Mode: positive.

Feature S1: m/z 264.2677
x=56.030 y=0.6
x=57.071 y=2.8 [C4H9+]
x=67.055 y=3.2 [C5H7+ (loss of C13H27N)]
x=68.069 y=0.6
x=69.071 y=1.1 [C5H9+ (loss of C13H25N)]
x=71.086 y=1.4 [C5H11+ (loss of C13H23N)]
x=79.055 y=1.2 [C6H7+ (loss of C12H27N)]
x=81.071 y=2.6 [C6H9+ (loss of C12H25N)]
x=82.065 y=18.0 [C5H8N+ (loss of C13H26)]
x=83.086 y=0.9 [C6H11+ (loss of C12H23N)]
x=86.097 y=0.7
x=93.071 y=3.1 [C7H9+ (loss of C11H25N)]
x=95.086 y=3.1 [C7H11+ (loss of C11H23N)]
x=96.082 y=3.6 [C6H10N+ (loss of C12H24)]
x=104.108 y=2.3
x=107.087 y=3.3 [C8H11+ (loss of C10H23N)]
x=109.102 y=1.3 [C8H13+ (loss of C10H21N)]
x=121.103 y=1.4
x=135.118 y=0.8
x=184.075 y=1.4
x=205.159 y=5.9
x=219.176 y=0.9
x=240.102 y=1.0
x=243.069 y=1.0
x=264.268 y=100.0 [precursor]
What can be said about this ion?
Best ion formula, uncertain: C18H34N+. tR 189 s.

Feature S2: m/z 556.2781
x=86.096 y=22.4 [C5H12N+]
x=104.107 y=100.0 [C5H14NO+]
x=105.112 y=4.8
x=184.074 y=6.1
x=497.208 y=13.5 [C23H39KO7P+ (loss of C3H9N)]
x=498.219 y=3.8
Best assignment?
Likely the lipid LPC 18:3 (C26H48NO7P, [M+K]+). tR 195 s.

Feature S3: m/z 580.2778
x=86.096 y=17.8 [C5H12N+]
x=104.107 y=100.0 [C5H14NO+]
x=105.110 y=5.5
x=521.206 y=10.2 [C25H39KO7P+ (loss of C3H9N)]
x=522.209 y=4.0
Best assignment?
Tentatively the lipid LPC 20:5 (C28H48NO7P, [M+K]+). tR 195 s.

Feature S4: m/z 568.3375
x=60.081 y=3.8
x=86.096 y=17.0 [C5H12N+]
x=104.107 y=40.8 [C5H14NO+]
x=125.000 y=4.9 [C2H6O4P+]
x=146.982 y=7.2
x=184.073 y=100.0 [C5H15NO4P+]
x=509.264 y=7.6 [C27H42O7P+ (loss of C3H9N)]
What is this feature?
Likely the lipid LPC 22:6 (C30H50NO7P, [M+H]+). tR 221 s.

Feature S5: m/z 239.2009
x=55.055 y=33.8 [C4H7+ (loss of C11H20O2)]
x=57.070 y=35.2 [C4H9+ (loss of C11H18O2)]
x=69.070 y=83.3 [C5H9+ (loss of C10H18O2)]
x=71.086 y=23.6 [C5H11+ (loss of C10H16O2)]
x=81.070 y=44.0 [C6H9+ (loss of C9H18O2)]
x=83.086 y=92.1 [C6H11+ (loss of C9H16O2)]
x=95.086 y=75.1 [C7H11+ (loss of C8H16O2)]
x=97.066 y=7.3 [C6H9O+ (loss of C9H18O)]
x=97.101 y=88.2 [C7H13+ (loss of C8H14O2)]
x=105.071 y=13.9 [C8H9+ (loss of C7H18O2)]
x=107.087 y=21.7
x=109.103 y=100.0
x=111.081 y=8.5 [C7H11O+ (loss of C8H16O)]
x=111.118 y=46.5
x=119.087 y=15.1
x=121.103 y=18.7
x=123.118 y=85.1
x=125.097 y=7.0 [C8H13O+ (loss of C7H14O)]
x=129.093 y=20.7
x=133.103 y=18.1
x=135.118 y=6.9
x=139.114 y=14.5
x=143.108 y=7.8
x=147.119 y=37.4
x=157.124 y=11.1
x=161.135 y=22.3
x=163.150 y=20.2
x=165.129 y=14.1
x=179.145 y=6.8
x=179.179 y=63.6 [C13H23+ (loss of C2H4O2)]
x=180.186 y=15.4
x=203.180 y=92.2 [C15H23+ (loss of 2 H2O)]
x=204.186 y=19.1 [C15H24+•]
x=221.190 y=81.6 [C15H25O+ (loss of H2O)]
x=222.198 y=22.6
x=239.204 y=18.1
What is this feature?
The ion is C15H27O2+. tR 251 s.

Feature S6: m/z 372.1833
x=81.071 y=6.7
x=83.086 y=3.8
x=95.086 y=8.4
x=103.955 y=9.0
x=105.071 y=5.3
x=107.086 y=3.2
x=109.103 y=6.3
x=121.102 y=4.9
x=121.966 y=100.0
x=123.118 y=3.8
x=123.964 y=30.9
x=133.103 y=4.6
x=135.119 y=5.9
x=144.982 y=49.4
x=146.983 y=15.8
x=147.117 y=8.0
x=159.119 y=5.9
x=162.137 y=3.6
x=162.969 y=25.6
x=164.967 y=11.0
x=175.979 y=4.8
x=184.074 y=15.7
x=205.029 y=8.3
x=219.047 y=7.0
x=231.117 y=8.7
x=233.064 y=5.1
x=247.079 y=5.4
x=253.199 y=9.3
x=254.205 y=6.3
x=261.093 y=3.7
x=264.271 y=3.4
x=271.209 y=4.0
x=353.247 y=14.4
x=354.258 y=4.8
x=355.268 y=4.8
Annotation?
Fragments with one fitting formula: 147.117 C11H15+, 105.071 C8H9+, 95.086 C7H11+, 81.071 C6H9+. Formula: undetermined. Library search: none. tR 295 s.

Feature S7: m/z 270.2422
x=55.055 y=7.6 [C4H7+]
x=57.070 y=25.7 [C4H9+]
x=67.055 y=6.1 [C5H7+]
x=69.070 y=19.7 [C5H9+]
x=71.086 y=15.6 [C5H11+ (loss of C11H21NO2)]
x=81.070 y=15.7 [C6H9+ (loss of C10H23NO2)]
x=83.086 y=12.0 [C6H11+ (loss of C10H21NO2)]
x=85.065 y=2.2 [C5H9O+ (loss of C11H23NO)]
x=85.101 y=13.9 [C6H13+ (loss of C10H19NO2)]
x=89.060 y=5.1
x=93.071 y=5.5 [C7H9+ (loss of C9H23NO2)]
x=95.086 y=18.8 [C7H11+ (loss of C9H21NO2)]
x=97.066 y=5.0 [C6H9O+ (loss of C10H23NO)]
x=97.101 y=11.4 [C7H13+ (loss of C9H19NO2)]
x=103.076 y=4.8 [C5H11O2+ (loss of C11H21N)]
x=107.087 y=5.0 [C8H11+ (loss of C8H21NO2)]
x=109.101 y=11.8 [C8H13+ (loss of C8H19NO2)]
x=111.081 y=2.4 [C7H11O+ (loss of C9H21NO)]
x=111.118 y=5.5
x=121.103 y=7.0
x=123.118 y=7.8
x=135.119 y=6.0
x=137.134 y=2.3
x=139.113 y=3.6 [C9H15O+ (loss of C7H17NO)]
x=147.118 y=2.4 [C11H15+ (loss of C5H17NO2)]
x=153.129 y=4.6
x=191.182 y=2.5
x=211.209 y=5.3
x=217.197 y=3.8
x=219.214 y=4.6
x=226.220 y=6.6
x=229.216 y=18.1 [C14H29O2+ (loss of C2H3N)]
x=237.223 y=3.7
x=252.233 y=11.1 [C16H30NO+ (loss of H2O)]
x=254.250 y=4.4
x=270.242 y=100.0 [precursor]
What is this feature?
The ion is C16H32NO2+. A better scan would help confirm this. tR 296 s.

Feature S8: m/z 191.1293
x=59.061 y=9.1 [C2H7N2+ (loss of C8H8N2)]
x=60.056 y=8.7
x=67.029 y=14.8 [C3H3N2+ (loss of C7H12N2)]
x=68.050 y=9.2 [C4H6N+ (loss of C6H9N3)]
x=70.065 y=8.7 [C4H8N+ (loss of C6H7N3)]
x=80.050 y=13.9 [C5H6N+ (loss of C5H9N3)]
x=81.045 y=10.4 [C4H5N2+ (loss of C6H10N2)]
x=83.060 y=19.8 [C4H7N2+ (loss of C6H8N2)]
x=95.060 y=10.6 [C5H7N2+ (loss of C5H8N2)]
x=97.076 y=14.2 [C5H9N2+ (loss of C5H6N2)]
x=107.060 y=10.5 [C6H7N2+ (loss of C4H8N2)]
x=108.056 y=20.8 [C5H6N3+ (loss of C5H9N)]
x=109.076 y=34.7 [C6H9N2+ (loss of C4H6N2)]
x=110.071 y=38.6 [C5H8N3+ (loss of C5H7N)]
x=111.079 y=18.2
x=111.092 y=12.7 [C6H11N2+ (loss of C4H4N2)]
x=112.087 y=12.3 [C5H10N3+ (loss of C5H5N)]
x=122.071 y=20.8 [C6H8N3+ (loss of C4H7N)]
x=123.080 y=9.7
x=123.965 y=15.9
x=124.087 y=21.0 [C6H10N3+ (loss of C4H5N)]
x=133.078 y=14.8
x=134.071 y=18.1 [C7H8N3+ (loss of C3H7N)]
x=136.089 y=10.8
x=148.087 y=20.7 [C8H10N3+ (loss of C2H5N)]
x=149.082 y=100.0 [C7H9N4+ (loss of C3H6)]
x=150.091 y=16.5 [C7H10N4+•]
x=150.104 y=34.3
x=151.100 y=42.7
x=151.112 y=10.9
x=152.106 y=15.3 [C7H12N4+•]
x=163.098 y=9.3 [C8H11N4+ (loss of C2H4)]
x=165.113 y=11.8 [C8H13N4+ (loss of C2H2)]
x=173.082 y=8.5
x=175.098 y=19.9 [C9H11N4+ (loss of CH4)]
x=191.129 y=33.5 [precursor]
Identity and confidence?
Best ion formula, uncertain: C10H15N4+. This spectrum alone may not be enough to confirm it. tR 327 s.

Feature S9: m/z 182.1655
x=59.061 y=8.4 [C2H7N2+ (loss of C8H13N)]
x=70.065 y=17.6 [C4H8N+ (loss of C6H12N2)]
x=72.081 y=21.9 [C4H10N+ (loss of C6H10N2)]
x=72.937 y=11.0
x=83.060 y=5.6 [C4H7N2+ (loss of C6H13N)]
x=85.076 y=8.9 [C4H9N2+ (loss of C6H11N)]
x=90.948 y=6.1
x=95.060 y=5.6 [C5H7N2+ (loss of C5H13N)]
x=96.081 y=8.4 [C6H10N+ (loss of C4H10N2)]
x=97.076 y=14.9 [C5H9N2+ (loss of C5H11N)]
x=98.096 y=10.4 [C6H12N+ (loss of C4H8N2)]
x=99.055 y=6.5
x=99.092 y=6.8 [C5H11N2+ (loss of C5H9N)]
x=110.071 y=8.8 [C5H8N3+ (loss of C5H12)]
x=111.092 y=57.9 [C6H11N2+ (loss of C4H9N)]
x=112.087 y=25.0 [C5H10N3+ (loss of C5H10)]
x=113.107 y=8.1 [C6H13N2+ (loss of C4H7N)]
x=113.964 y=100.0
x=114.103 y=7.3 [C5H12N3+ (loss of C5H8)]
x=123.092 y=14.3 [C7H11N2+ (loss of C3H9N)]
x=124.087 y=12.5 [C6H10N3+ (loss of C4H10)]
x=125.107 y=9.5 [C7H13N2+ (loss of C3H7N)]
x=131.974 y=54.2
x=136.087 y=6.1
x=137.107 y=5.9 [C8H13N2+ (loss of C2H7N)]
x=138.103 y=42.0 [C7H12N3+ (loss of C3H8)]
x=139.087 y=5.9
x=139.123 y=15.9 [C8H15N2+ (loss of C2H5N)]
x=140.082 y=6.0
x=140.118 y=17.6 [C7H14N3+ (loss of C3H6)]
x=141.959 y=18.8
x=159.969 y=23.7
x=160.977 y=13.4
x=166.097 y=5.7
x=166.134 y=11.2 [C9H16N3+ (loss of CH4)]
x=182.166 y=14.1 [precursor]
What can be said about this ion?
Best ion formula, uncertain: C10H20N3+. This spectrum alone may not be enough to confirm it. tR 343 s.

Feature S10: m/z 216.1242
x=68.050 y=9.1 [C4H6N+ (loss of C7H8N4)]
x=70.066 y=9.6 [C4H8N+ (loss of C7H6N4)]
x=81.046 y=12.4 [C4H5N2+ (loss of C7H9N3)]
x=82.053 y=17.4
x=83.061 y=20.6 [C4H7N2+ (loss of C7H7N3)]
x=93.046 y=10.4 [C5H5N2+ (loss of C6H9N3)]
x=95.061 y=29.7 [C5H7N2+ (loss of C6H7N3)]
x=97.077 y=10.3 [C5H9N2+ (loss of C6H5N3)]
x=107.062 y=10.7 [C6H7N2+ (loss of C5H7N3)]
x=109.076 y=12.9 [C6H9N2+ (loss of C5H5N3)]
x=110.073 y=14.5
x=111.080 y=11.0
x=122.073 y=13.1
x=124.089 y=8.3
x=130.968 y=8.0
x=134.071 y=57.1 [C7H8N3+ (loss of C4H6N2)]
x=135.067 y=19.5 [C6H7N4+ (loss of C5H7N)]
x=135.081 y=15.2
x=136.089 y=28.4
x=148.089 y=11.4
x=149.082 y=23.2 [C7H9N4+ (loss of C4H5N)]
x=150.104 y=8.7
x=159.069 y=9.2
x=161.083 y=11.6 [C8H9N4+ (loss of C3H5N)]
x=162.105 y=9.6
x=173.082 y=17.1 [C9H9N4+ (loss of C2H5N)]
x=174.091 y=14.2 [C9H10N4+•]
x=175.098 y=60.5 [C9H11N4+ (loss of C2H3N)]
x=176.094 y=25.7 [C8H10N5+ (loss of C3H4)]
x=176.108 y=97.5
x=177.115 y=16.8
x=180.080 y=16.2
x=189.116 y=10.9
x=194.021 y=14.3
x=200.096 y=9.9
x=216.125 y=100.0 [precursor]
What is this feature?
Best ion formula, uncertain: C11H14N5+. This spectrum alone may not be enough to confirm it. tR 355 s.

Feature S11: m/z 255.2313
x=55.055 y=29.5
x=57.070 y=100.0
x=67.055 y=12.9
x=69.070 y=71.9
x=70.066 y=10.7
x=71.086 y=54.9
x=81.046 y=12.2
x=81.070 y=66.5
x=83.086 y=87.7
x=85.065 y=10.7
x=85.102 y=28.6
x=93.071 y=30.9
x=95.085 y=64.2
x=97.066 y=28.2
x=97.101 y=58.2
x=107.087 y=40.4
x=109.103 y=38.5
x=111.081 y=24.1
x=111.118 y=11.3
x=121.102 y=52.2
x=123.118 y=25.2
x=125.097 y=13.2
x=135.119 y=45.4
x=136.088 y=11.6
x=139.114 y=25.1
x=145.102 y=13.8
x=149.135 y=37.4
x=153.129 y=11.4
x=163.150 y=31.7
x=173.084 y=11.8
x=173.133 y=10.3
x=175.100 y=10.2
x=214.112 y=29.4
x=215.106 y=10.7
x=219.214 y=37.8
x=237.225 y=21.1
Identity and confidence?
Fragments with one fitting formula: 125.097 C8H13O+, 111.118 C8H15+, 111.081 C7H11O+, 97.101 C7H13+, 97.066 C6H9O+, 95.085 C7H11+, 85.102 C6H13+, 85.065 C5H9O+, 83.086 C6H11+, 81.070 C6H9+, 71.086 C5H11+, 69.070 C5H9+, 67.055 C5H7+, 57.070 C4H9+, 55.055 C4H7+. Formula: undetermined. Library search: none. tR 358 s.

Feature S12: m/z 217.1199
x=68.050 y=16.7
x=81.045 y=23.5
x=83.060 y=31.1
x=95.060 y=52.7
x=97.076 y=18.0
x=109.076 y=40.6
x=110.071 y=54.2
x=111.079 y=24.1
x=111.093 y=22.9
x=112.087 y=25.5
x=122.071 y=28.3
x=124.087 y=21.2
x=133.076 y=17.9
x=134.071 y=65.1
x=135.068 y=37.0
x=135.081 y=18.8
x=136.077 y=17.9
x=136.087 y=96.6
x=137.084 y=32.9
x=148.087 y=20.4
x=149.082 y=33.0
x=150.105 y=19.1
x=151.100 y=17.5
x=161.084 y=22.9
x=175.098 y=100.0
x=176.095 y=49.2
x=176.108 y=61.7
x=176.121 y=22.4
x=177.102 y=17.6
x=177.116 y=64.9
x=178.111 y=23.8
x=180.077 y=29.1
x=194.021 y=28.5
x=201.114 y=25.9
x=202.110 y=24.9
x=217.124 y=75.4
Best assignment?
Fragments with one fitting formula: 111.093 C6H11N2+, 109.076 C6H9N2+, 97.076 C5H9N2+, 95.060 C5H7N2+, 83.060 C4H7N2+, 81.045 C4H5N2+, 68.050 C4H6N+. Formula: undetermined. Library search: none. tR 377 s.

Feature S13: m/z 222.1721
x=59.061 y=22.8 [C2H7N2+ (loss of C9H13N3)]
x=70.065 y=36.0 [C4H8N+ (loss of C7H12N4)]
x=82.053 y=24.0
x=83.060 y=32.3 [C4H7N2+ (loss of C7H13N3)]
x=85.076 y=23.8 [C4H9N2+ (loss of C7H11N3)]
x=97.076 y=34.1 [C5H9N2+ (loss of C6H11N3)]
x=109.076 y=20.5 [C6H9N2+ (loss of C5H11N3)]
x=110.071 y=37.0 [C5H8N3+ (loss of C6H12N2)]
x=111.092 y=51.4 [C6H11N2+ (loss of C5H9N3)]
x=112.087 y=100.0 [C5H10N3+ (loss of C6H10N2)]
x=113.107 y=18.1 [C6H13N2+ (loss of C5H7N3)]
x=113.964 y=81.2
x=114.103 y=23.7 [C5H12N3+ (loss of C6H8N2)]
x=122.071 y=29.8 [C6H8N3+ (loss of C5H12N2)]
x=123.092 y=22.7 [C7H11N2+ (loss of C4H9N3)]
x=124.087 y=16.7 [C6H10N3+ (loss of C5H10N2)]
x=131.974 y=49.4
x=136.087 y=29.1 [C7H10N3+ (loss of C4H10N2)]
x=137.084 y=26.5
x=138.103 y=65.3 [C7H12N3+ (loss of C4H8N2)]
x=140.118 y=26.3 [C7H14N3+ (loss of C4H6N2)]
x=141.959 y=41.4
x=154.991 y=16.8
x=155.975 y=39.5
x=156.983 y=18.5
x=157.006 y=70.8
x=159.969 y=50.6
x=163.100 y=20.7
x=164.121 y=30.8
x=165.116 y=17.5
x=171.993 y=27.4
x=177.114 y=18.8
x=177.956 y=25.3
x=179.132 y=28.7
x=200.973 y=34.8
x=222.172 y=37.9 [precursor]
Identity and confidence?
Best ion formula, uncertain: C11H20N5+. This spectrum alone may not be enough to confirm it. tR 390 s.

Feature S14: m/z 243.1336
x=57.071 y=10.2 [C4H9+ (loss of C8H6N6)]
x=59.061 y=5.3 [C2H7N2+ (loss of C10H8N4)]
x=70.066 y=5.6 [C4H8N+ (loss of C8H7N5)]
x=71.086 y=7.7 [C5H11+ (loss of C7H4N6)]
x=83.060 y=8.8 [C4H7N2+ (loss of C8H8N4)]
x=95.061 y=9.0 [C5H7N2+ (loss of C7H8N4)]
x=97.076 y=9.3 [C5H9N2+ (loss of C7H6N4)]
x=109.077 y=8.0
x=110.071 y=11.5 [C5H8N3+ (loss of C7H7N3)]
x=111.093 y=6.5
x=112.088 y=5.4
x=120.056 y=13.8 [C6H6N3+ (loss of C6H9N3)]
x=122.073 y=9.6
x=134.072 y=9.3 [C7H8N3+ (loss of C5H7N3)]
x=135.067 y=8.0 [C6H7N4+ (loss of C6H8N2)]
x=136.089 y=12.0
x=137.082 y=8.6 [C6H9N4+ (loss of C6H6N2)]
x=149.082 y=7.0 [C7H9N4+ (loss of C5H6N2)]
x=150.105 y=5.7
x=160.089 y=9.0
x=161.082 y=84.8 [C8H9N4+ (loss of C4H6N2)]
x=162.080 y=6.6
x=162.090 y=8.1
x=162.105 y=5.7
x=163.098 y=10.7 [C8H11N4+ (loss of C4H4N2)]
x=175.098 y=9.8 [C9H11N4+ (loss of C3H4N2)]
x=176.095 y=7.0
x=179.093 y=25.8
x=187.098 y=6.6 [C10H11N4+ (loss of C2H4N2)]
x=201.117 y=5.3
x=202.109 y=100.0 [C10H12N5+ (loss of C2H3N)]
x=203.118 y=8.6
x=220.119 y=58.6
x=221.122 y=6.9
x=226.109 y=7.7 [C12H12N5+ (loss of NH3)]
x=243.135 y=35.3 [precursor]
What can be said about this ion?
Best ion formula, uncertain: C12H15N6+. This ion alone may not settle the call. tR 391 s.

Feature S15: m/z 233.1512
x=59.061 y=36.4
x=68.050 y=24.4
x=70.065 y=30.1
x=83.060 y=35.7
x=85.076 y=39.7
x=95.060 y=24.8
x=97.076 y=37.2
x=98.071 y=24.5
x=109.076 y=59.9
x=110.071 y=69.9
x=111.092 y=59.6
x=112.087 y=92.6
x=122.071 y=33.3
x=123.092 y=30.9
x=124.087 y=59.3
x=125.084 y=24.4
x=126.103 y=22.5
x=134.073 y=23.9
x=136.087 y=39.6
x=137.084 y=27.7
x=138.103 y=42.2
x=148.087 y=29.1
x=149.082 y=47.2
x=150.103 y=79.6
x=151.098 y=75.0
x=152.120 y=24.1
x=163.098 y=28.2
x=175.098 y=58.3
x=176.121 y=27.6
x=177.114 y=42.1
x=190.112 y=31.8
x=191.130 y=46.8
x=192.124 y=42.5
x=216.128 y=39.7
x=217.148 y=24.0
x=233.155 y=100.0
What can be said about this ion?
Tentative formulas, best first: C11H17N6+ (score 0.62, explains 96%). Under C11H17N6+: main product ions: 192.124 C9H14N5+, 191.130 C10H15N4+, 175.098 C9H11N4+, 163.098 C8H11N4+, 151.098 C7H11N4+, 150.103 C8H12N3+, 149.082 C7H9N4+, 148.087 C8H10N3+, 138.103 C7H12N3+, 136.087 C7H10N3+, 126.103 C6H12N3+, 124.087 C6H10N3+, 123.092 C7H11N2+, 122.071 C6H8N3+, 112.087 C5H10N3+, 111.092 C6H11N2+, 110.071 C5H8N3+, 109.076 C6H9N2+, 98.071 C4H8N3+, 97.076 C5H9N2+, 95.060 C5H7N2+, 85.076 C4H9N2+, 83.060 C4H7N2+, 70.065 C4H8N+, 68.050 C4H6N+, 59.061 C2H7N2+. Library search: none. tR 395 s.

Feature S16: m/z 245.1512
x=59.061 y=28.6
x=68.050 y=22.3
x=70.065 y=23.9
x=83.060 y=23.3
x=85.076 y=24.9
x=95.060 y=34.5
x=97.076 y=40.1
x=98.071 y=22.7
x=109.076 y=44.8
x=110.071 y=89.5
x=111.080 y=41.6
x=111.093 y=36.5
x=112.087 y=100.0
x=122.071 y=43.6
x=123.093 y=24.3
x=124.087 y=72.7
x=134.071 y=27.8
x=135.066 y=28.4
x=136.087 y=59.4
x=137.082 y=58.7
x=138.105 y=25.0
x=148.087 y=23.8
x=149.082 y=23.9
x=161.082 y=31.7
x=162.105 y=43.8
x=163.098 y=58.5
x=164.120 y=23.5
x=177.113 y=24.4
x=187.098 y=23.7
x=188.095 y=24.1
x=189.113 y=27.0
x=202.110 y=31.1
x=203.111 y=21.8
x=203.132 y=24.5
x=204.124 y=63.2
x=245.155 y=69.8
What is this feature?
Tentative formulas, best first: C12H17N6+ (score 0.52, explains 95%). Under C12H17N6+: peaks explained: 204.124 C10H14N5+, 202.110 C10H12N5+, 189.113 C10H13N4+, 187.098 C10H11N4+, 163.098 C8H11N4+, 161.082 C8H9N4+, 149.082 C7H9N4+, 148.087 C8H10N3+, 137.082 C6H9N4+, 136.087 C7H10N3+, 135.066 C6H7N4+, 134.071 C7H8N3+, 124.087 C6H10N3+, 122.071 C6H8N3+, 112.087 C5H10N3+, 111.093 C6H11N2+, 110.071 C5H8N3+, 109.076 C6H9N2+, 98.071 C4H8N3+, 97.076 C5H9N2+, 95.060 C5H7N2+, 85.076 C4H9N2+, 83.060 C4H7N2+, 70.065 C4H8N+, 68.050 C4H6N+, 59.061 C2H7N2+. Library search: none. tR 401 s.

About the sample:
Sample origin: Mus musculus
MS platform: Q-Exactive
Preparation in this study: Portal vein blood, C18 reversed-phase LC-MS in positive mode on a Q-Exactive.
Sample: latitude and longitude as deposited: 32.84 N, 117.26 W; treatment: intermittent hypoxia (IHH); genotype: LDLR knockout; material: portal vein blood; time: 4 weeks; method: C18 reversed-phase, positive mode, Q-Exactive; medium: high-fat diet
Dataset: Mouse Blood Metabolites
